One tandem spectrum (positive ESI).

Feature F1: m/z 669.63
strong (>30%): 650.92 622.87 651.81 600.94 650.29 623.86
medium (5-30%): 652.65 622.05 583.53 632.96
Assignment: Likely inorganic or metal-containing ion.

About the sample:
Organism or sample type: Bacillus
Acquired on: LTQ FT
Method: nanoDESI LTQ FT
Material: bacterial colony
Data set: MS/MS networking guided analysis of molecule and gene cluster families - Figure 1
